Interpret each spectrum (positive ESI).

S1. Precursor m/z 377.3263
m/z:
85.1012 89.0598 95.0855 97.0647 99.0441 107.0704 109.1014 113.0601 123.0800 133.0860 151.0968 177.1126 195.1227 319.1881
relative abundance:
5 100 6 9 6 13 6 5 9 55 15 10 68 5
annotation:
[C6H13+] - [C7H11+] [C6H9O+] [C5H7O2+] [C4H11O3+] [C8H13+] [C6H9O2+] - - [C6H15O4+] - [C8H19O5+] -
Result: [M+H]+ of C21H44O5; a weak lead is 2-[2-[2-(2-tridecoxyethoxy)ethoxy]ethoxy]ethanol, CCCCCCCCCCCCCOCCOCCOCCOCCO or something close to it. Class: Organooxygen compounds. Retention 11.1 min.
Candidates for C21H44O5 [M+H]+, with the chance of each: 2-[2-[2-(2-tridecoxyethoxy)ethoxy]ethoxy]ethanol, CCCCCCCCCCCCCOCCOCCOCCOCCO: 0.60; other: 0.40

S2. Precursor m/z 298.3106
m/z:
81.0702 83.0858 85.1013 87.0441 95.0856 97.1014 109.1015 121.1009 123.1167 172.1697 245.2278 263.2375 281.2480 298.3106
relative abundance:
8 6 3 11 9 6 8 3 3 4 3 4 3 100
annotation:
[C6H9+] [C6H11+] [C6H13+] - [C7H11+] [C7H13+] [C8H13+] [C9H13+] [C9H15+] [C10H22NO+] - - - [C19H40NO+ (precursor)]
Result: Ion formula probably C19H40NO+. Retention 11.4 min.

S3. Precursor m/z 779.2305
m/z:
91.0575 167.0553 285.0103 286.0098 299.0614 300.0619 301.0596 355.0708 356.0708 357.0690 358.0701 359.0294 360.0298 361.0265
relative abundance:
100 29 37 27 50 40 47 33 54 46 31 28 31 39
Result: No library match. No confident formula. Retention 12.6 min.

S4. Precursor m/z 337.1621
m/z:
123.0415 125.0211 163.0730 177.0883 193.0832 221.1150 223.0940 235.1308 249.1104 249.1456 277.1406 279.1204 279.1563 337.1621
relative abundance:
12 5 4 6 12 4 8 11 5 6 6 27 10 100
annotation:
[C5H8NaO2+] [C4H6NaO3+] [C8H12NaO2+] [C9H14NaO2+] [C9H14NaO3+] [C11H18NaO3+] [C10H16NaO4+] [C12H20NaO3+] [C12H18NaO4+ (C4H8O2 lost)] [C13H22NaO3+ (C3H4O3 lost)] [C14H22NaO4+ (C2H4O2 lost)] [C13H20NaO5+ (C3H6O lost)] [C14H24NaO4+ (C2H2O2 lost)] [C16H26NaO6+ (precursor)]
Result: Ion C16H26NaO6+, likely [M+Na]+ of C16H26O6; structure open. Retention 12.8 min.

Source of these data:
Source given for the study: environmental samples
Instrument: Q Exactive
Extract: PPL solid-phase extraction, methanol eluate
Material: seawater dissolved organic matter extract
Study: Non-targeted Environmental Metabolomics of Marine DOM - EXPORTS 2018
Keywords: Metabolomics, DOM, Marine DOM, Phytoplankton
